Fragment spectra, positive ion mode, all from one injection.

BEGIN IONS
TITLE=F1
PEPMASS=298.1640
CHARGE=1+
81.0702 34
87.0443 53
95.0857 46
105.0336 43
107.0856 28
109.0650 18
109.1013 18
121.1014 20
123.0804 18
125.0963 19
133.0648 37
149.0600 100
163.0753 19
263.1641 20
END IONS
Likely formula C15H20O5 ([M+NH4]+, ion C15H24NO5+). (p = 0.77). Observed at 187 s.
Assigned peaks: 81.0702 C6H9+; 87.0443 C4H7O2+; 95.0857 C7H11+; 105.0336 C7H5O+; 107.0856 C8H11+; 109.0650 C7H9O+; 109.1013 C8H13+; 121.1014 C9H13+; 123.0804 C8H11O+; 125.0963 C8H13O+; 133.0648 C9H9O+; 149.0600 C9H9O2+; 163.0753 C10H11O2+

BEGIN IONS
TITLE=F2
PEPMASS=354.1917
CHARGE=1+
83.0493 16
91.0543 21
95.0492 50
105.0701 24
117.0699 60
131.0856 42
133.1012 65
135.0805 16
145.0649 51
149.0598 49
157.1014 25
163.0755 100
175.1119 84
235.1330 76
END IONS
The ion is C18H28NO6+. A better scan would help confirm this. (p = 0.93). Observed at 188 s.
Assigned peaks: 83.0493 C5H7O+; 91.0543 C7H7+; 95.0492 C6H7O+; 105.0701 C8H9+; 117.0699 C9H9+; 131.0856 C10H11+; 133.1012 C10H13+; 135.0805 C9H11O+; 145.0649 C10H9O+; 149.0598 C9H9O2+; 157.1014 C12H13+; 163.0755 C10H11O2+; 175.1119 C12H15O+; 235.1330 C14H19O3+

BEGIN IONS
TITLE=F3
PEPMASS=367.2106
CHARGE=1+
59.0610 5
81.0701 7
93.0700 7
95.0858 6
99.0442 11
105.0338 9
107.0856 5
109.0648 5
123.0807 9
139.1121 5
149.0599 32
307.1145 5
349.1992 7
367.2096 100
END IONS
Candidate ion formulas, none certain: C20H31O6+, score 0.81. If C20H31O6+: main product ions: 149.0599 C9H9O2+, 139.1121 C9H15O+, 123.0807 C8H11O+, 109.0648 C7H9O+, 107.0856 C8H11+, 105.0338 C7H5O+, 99.0442 C5H7O2+, 95.0858 C7H11+, 93.0700 C7H9+, 81.0701 C6H9+. Mass differences fit H2O to 349.1992. Observed at 189 s.

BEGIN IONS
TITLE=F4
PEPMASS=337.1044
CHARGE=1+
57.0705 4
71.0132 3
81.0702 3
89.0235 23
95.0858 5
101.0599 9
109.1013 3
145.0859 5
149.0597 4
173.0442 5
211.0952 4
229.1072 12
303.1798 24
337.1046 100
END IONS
Best ion formula, uncertain: C15H22KO6+. A better scan would help confirm this. (p = 0.84). Observed at 190 s.
Assigned peaks: 57.0705 C4H9+; 71.0132 C3H3O2+; 81.0702 C6H9+; 89.0235 C3H5O3+; 95.0858 C7H11+; 101.0599 C5H9O2+; 109.1013 C8H13+; 145.0859 C7H13O3+; 149.0597 C9H9O2+; 173.0442 C7H9O5+; 229.1072 C11H17O5+; 337.1046 C15H22KO6+ (precursor)

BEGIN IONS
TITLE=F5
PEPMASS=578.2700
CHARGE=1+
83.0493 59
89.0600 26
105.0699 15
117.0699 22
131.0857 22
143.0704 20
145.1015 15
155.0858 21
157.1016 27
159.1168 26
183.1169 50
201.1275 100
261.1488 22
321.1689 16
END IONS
Low-mass fragments fit 159.1168 C12H15+, 157.1016 C12H13+, 155.0858 C12H11+, 145.1015 C11H13+, 143.0704 C7H11O3+, 131.0857 C10H11+, 117.0699 C9H9+, 105.0699 C8H9+, 89.0600 C4H9O2+, 83.0493 C5H7O+. Commonly read as 89.0600 (polyethylene glycol unit), though other structures fit. Observed at 190 s.

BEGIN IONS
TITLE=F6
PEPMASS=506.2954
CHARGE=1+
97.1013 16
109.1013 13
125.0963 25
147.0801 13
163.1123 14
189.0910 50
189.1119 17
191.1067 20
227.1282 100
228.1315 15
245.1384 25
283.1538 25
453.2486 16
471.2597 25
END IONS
Likely formula C24H40O10 ([M+NH4]+, ion C24H44NO10+). (p = 0.85). Observed at 190 s.
Assigned peaks: 97.1013 C7H13+; 109.1013 C8H13+; 125.0963 C8H13O+; 147.0801 C10H11O+; 163.1123 C11H15O+; 189.0910 C12H13O2+; 189.1119 C9H17O4+; 191.1067 C12H15O2+; 227.1282 C12H19O4+; 245.1384 C12H21O5+; 283.1538 C15H23O5+; 453.2486 C24H37O8+ (loss of 2 H2O + NH3); 471.2597 C24H39O9+ (loss of H2O + NH3)

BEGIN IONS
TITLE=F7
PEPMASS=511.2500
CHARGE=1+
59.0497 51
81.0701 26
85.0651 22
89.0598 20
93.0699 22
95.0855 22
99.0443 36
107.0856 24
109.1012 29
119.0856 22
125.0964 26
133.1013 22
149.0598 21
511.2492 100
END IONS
Likely formula C24H40O10 ([M+Na]+, ion C24H40NaO10+). This ion alone may not settle the call. (p = 0.79). Observed at 190 s.
Assigned peaks: 59.0497 C3H7O+; 81.0701 C6H9+; 85.0651 C5H9O+; 89.0598 C4H9O2+; 93.0699 C7H9+; 95.0855 C7H11+; 99.0443 C5H7O2+; 107.0856 C8H11+; 109.1012 C8H13+; 119.0856 C9H11+; 125.0964 C8H13O+; 133.1013 C10H13+; 149.0598 C9H9O2+; 511.2492 C24H40NaO10+ (precursor)

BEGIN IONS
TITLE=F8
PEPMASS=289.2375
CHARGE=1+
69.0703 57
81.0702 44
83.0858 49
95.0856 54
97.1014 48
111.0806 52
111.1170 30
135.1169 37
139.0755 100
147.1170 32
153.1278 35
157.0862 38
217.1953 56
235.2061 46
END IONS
Likely formula C16H32O4 ([M+H]+, ion C16H33O4+). Likely class: Fatty Acyls. (p = 0.97). Observed at 191 s.
Structure candidates for C16H32O4 [M+H]+, most likely first: 10,16-dihydroxyhexadecanoic acid, O=C(O)CCCCCCCCC(O)CCCCCCO, p=13%; 9,16-dihydroxy-palmitic acid, O=C(O)CCCCCCCC(O)CCCCCCCO, p=5%; 11,16-dihydroxyhexadecanoic acid, O=C(O)CCCCCCCCCC(O)CCCCCO, p=3%; not listed, p=79%
Assigned peaks: 69.0703 C5H9+; 81.0702 C6H9+; 83.0858 C6H11+; 95.0856 C7H11+; 97.1014 C7H13+; 111.0806 C7H11O+; 111.1170 C8H15+; 135.1169 C10H15+; 139.0755 C8H11O2+; 147.1170 C11H15+; 153.1278 C10H17O+; 157.0862 C8H13O3+; 217.1953 C16H25+ (loss of H8O4); 235.2061 C16H27O+ (loss of 3 H2O)

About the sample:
Organism: Homo sapiens
Acquired on: Q Exactive
Time: day 6
Method: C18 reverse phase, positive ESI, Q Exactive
Material: feces
Extract: ethanol-water (9:1)
